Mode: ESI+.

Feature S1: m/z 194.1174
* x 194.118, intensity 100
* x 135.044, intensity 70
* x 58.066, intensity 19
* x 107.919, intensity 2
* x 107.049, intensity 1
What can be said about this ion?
[M]+ of C11H16NO2; best candidate, uncertain: (4-carboxyphenyl)methyl-trimethylazanium, C[N+](C)(C)Cc1ccc(C(=O)O)cc1. Confidence 0.58. RT = 0.0 min.
Peak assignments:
  58.066 C3H8N+ loss of C8H8O2
  135.044 C8H7O2+ loss of C3H9N
  194.118 precursor
Ranked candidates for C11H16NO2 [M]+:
  (4-carboxyphenyl)methyl-trimethylazanium, C[N+](C)(C)Cc1ccc(C(=O)O)cc1, p=58%
  (3-carboxyphenyl)methyl-trimethylazanium, C[N+](C)(C)Cc1cccc(C(=O)O)c1, p=6%
  something else, p=36%

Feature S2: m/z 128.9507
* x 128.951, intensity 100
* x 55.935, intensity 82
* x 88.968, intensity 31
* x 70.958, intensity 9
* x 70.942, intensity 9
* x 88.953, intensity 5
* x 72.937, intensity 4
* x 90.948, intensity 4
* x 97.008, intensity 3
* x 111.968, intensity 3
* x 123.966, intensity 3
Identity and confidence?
Reads as inorganic or metal-containing ion. Confidence 0.80. RT = 0.1 min

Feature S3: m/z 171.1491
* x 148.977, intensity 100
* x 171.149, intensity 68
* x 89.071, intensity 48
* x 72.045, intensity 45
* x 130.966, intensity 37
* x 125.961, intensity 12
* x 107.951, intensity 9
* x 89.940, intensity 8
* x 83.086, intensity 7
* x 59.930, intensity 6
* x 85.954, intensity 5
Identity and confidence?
Best ion formula, uncertain: C9H19N2O+. RT = 0.1 min

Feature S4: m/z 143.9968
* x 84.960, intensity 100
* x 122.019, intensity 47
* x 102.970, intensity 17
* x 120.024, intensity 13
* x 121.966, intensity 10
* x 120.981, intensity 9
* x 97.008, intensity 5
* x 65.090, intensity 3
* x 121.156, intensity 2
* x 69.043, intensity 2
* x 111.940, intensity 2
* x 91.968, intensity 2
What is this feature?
Reads as inorganic or metal-containing ion. This scan alone may not settle the call. Confidence 0.78. RT = 0.1 min

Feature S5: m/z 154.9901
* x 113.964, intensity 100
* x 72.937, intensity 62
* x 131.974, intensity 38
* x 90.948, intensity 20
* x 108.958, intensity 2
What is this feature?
Reads as inorganic or metal-containing ion. Confidence 0.80. RT = 0.1 min

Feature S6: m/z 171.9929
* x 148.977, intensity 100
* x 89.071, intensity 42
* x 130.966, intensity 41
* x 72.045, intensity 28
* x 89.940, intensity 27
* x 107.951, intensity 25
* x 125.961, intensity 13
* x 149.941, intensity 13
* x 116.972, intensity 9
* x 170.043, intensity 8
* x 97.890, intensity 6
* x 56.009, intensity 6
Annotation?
Reads as inorganic or metal-containing ion. Confidence 0.80. RT = 0.1 min

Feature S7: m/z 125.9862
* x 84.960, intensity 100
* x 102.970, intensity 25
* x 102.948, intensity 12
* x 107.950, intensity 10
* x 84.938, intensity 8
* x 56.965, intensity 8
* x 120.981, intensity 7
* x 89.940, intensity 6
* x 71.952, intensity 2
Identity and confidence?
Reads as inorganic or metal-containing ion. Confidence 0.80. RT = 0.1 min

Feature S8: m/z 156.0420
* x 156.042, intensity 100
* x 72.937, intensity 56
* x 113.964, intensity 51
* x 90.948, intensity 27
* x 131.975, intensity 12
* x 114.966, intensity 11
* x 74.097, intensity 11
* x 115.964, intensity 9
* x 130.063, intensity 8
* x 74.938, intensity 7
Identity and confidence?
Reads as inorganic or metal-containing ion. This scan alone may not settle the call. Confidence 0.78. RT = 0.1 min

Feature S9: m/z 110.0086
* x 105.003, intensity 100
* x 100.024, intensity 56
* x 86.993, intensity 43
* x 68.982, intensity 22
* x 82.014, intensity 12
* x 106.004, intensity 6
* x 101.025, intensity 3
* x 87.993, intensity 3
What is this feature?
Likely magnesium adduct ion: MgC3H4NO2+. Confidence 0.96. RT = 0.2 min

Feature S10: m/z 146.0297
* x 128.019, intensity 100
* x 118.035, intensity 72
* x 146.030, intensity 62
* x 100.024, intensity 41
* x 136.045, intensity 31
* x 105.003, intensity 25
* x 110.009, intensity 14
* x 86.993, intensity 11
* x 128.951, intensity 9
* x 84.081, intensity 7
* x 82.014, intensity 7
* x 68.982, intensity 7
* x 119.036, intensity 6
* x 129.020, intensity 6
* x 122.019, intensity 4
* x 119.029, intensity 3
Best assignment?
Likely magnesium adduct ion: MgC3H8NO4+. Confidence 0.95. RT = 0.2 min

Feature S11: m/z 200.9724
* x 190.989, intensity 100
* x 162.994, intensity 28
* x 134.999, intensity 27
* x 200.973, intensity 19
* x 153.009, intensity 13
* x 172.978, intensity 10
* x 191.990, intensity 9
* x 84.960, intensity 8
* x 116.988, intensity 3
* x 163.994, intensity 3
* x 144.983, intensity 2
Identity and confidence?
Likely magnesium adduct ion: MgC8H3NO2S+. Confidence 0.62. RT = 0.2 min

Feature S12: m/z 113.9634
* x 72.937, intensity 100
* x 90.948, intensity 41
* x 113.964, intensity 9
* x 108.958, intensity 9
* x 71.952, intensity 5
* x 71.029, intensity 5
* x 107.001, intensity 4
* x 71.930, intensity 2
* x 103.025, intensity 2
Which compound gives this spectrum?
Likely iron adduct ion: FeC2H4NO+. Confidence 0.97. RT = 0.2 min

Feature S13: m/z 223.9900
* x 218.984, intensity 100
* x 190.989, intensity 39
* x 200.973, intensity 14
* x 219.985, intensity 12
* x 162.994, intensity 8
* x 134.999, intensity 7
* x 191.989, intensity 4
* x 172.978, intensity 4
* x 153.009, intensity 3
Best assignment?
Reads as metal adduct ion. Confidence 0.58. RT = 0.2 min

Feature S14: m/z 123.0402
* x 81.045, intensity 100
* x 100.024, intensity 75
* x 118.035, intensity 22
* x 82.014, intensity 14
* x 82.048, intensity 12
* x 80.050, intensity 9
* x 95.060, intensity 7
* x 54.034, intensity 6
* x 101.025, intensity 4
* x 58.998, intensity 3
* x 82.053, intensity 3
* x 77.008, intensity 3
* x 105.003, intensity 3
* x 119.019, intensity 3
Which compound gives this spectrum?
Likely magnesium adduct ion: MgC4H7N2O+. Confidence 0.65. RT = 0.2 min

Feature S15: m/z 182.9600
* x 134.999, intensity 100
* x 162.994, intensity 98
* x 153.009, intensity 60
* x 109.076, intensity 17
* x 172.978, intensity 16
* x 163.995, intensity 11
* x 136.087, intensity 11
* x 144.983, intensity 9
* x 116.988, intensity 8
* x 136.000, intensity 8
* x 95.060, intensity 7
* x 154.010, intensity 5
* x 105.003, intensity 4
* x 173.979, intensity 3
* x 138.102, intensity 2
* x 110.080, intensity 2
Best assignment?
Likely calcium adduct ion: CaC6H2NO2Na+. Confidence 0.59. RT = 0.2 min

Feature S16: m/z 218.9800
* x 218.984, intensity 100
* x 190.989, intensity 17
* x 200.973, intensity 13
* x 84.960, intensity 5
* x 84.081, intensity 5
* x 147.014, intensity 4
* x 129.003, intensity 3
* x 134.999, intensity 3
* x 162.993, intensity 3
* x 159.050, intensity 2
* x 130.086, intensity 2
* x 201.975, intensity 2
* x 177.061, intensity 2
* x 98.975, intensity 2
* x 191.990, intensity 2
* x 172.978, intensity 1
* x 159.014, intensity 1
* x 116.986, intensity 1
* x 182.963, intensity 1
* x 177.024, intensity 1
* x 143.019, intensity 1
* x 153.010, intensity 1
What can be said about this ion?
Reads as inorganic or metal-containing ion. This scan alone may not settle the call. Confidence 0.78. RT = 0.2 min

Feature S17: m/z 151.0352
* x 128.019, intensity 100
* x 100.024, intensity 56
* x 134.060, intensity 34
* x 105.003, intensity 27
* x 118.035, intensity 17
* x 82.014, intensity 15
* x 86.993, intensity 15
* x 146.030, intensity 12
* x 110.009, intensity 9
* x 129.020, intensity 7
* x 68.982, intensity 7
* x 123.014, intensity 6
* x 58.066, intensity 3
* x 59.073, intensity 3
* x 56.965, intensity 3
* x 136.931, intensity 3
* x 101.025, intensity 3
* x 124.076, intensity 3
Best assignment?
Likely magnesium adduct ion: MgC5H7N2O2+. Confidence 0.65. RT = 0.2 min

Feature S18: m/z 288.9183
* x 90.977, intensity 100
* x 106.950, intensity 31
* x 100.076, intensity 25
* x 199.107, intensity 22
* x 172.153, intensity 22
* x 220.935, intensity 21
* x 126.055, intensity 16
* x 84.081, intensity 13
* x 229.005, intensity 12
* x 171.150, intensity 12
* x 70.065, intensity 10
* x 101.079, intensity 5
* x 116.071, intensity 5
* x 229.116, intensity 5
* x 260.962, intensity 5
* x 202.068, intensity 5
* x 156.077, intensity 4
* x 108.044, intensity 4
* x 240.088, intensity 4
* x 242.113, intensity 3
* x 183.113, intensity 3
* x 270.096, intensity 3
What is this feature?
Reads as inorganic or metal-containing ion. This scan alone may not settle the call. Confidence 0.78. RT = 0.2 min

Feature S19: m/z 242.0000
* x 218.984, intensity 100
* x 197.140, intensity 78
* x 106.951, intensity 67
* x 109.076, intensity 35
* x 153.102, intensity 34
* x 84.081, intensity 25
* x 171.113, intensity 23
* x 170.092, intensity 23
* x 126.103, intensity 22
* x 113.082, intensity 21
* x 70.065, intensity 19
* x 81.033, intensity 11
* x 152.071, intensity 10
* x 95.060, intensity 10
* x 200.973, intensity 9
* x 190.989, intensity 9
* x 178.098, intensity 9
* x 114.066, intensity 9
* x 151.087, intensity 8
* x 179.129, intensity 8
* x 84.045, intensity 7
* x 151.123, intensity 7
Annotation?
Reads as inorganic or metal-containing ion. This scan alone may not settle the call. Confidence 0.74. RT = 0.2 min

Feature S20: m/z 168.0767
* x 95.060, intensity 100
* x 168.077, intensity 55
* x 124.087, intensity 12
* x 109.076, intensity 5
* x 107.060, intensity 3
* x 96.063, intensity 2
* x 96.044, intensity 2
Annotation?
[M+H]+ of C7H9N3O2, probably Spinacine, O=C(O)C1Cc2[nH]cnc2CN1. Class: Carboxylic acids and derivatives. Confidence 0.86. RT = 0.2 min.
Peak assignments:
  95.060 C5H7N2+ loss of C2H3NO2
  109.076 C6H9N2+ loss of CHNO2
  124.087 C6H10N3+ loss of CO2
  168.077 precursor
Ranked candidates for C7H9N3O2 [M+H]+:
  Spinacine, O=C(O)C1Cc2[nH]cnc2CN1, p=86%
  something else, p=14%

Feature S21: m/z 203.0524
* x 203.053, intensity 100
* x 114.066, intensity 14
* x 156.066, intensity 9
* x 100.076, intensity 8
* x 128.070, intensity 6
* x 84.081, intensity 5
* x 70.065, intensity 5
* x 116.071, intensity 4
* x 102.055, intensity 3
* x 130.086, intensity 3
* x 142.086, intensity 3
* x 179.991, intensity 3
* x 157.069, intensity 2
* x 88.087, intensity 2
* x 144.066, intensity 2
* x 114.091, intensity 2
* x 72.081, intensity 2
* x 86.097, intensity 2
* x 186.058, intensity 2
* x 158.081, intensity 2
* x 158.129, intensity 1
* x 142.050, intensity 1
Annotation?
No confident match or formula. RT = 0.3 min

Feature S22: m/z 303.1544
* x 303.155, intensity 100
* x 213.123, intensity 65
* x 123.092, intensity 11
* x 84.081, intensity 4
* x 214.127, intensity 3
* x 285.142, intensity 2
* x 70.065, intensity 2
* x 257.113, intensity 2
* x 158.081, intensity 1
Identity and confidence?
Best ion formula, uncertain: C13H23N2O6+. This scan alone may not settle the call. Confidence 0.72. RT = 0.3 min.
Peak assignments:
  84.081 C5H10N+
  123.092 C7H11N2+ loss of C6H12O6
  213.123 C10H17N2O3+ loss of C3H6O3
  303.155 precursor
Ranked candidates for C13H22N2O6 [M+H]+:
  Palythinol, COC1=C(NC(C)CO)CC(O)(CO)CC1=NCC(=O)O, p=10%
  COC1=C(NCCO)CC(O)(CO)CC1=[N+](C)CC(=O)[O-], p=4%
  something else, p=86%

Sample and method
Species: Mus musculus
Acquired on: Q Exactive
Sample: latitude and longitude as deposited: 40.10 N, 107.25 W; strain: C57BL/6N; treatment: heat-killed Mycobacterium vaccae immunization (vs vehicle); time: day 48; setting: chronic disruption of rhythms; material: feces; social defeat: SHC; method: C18 reverse phase, positive mode, Q Exactive
Project: ONR Primary - Stool
Tags: GNPS, stool, sleep, metabolomics
Repository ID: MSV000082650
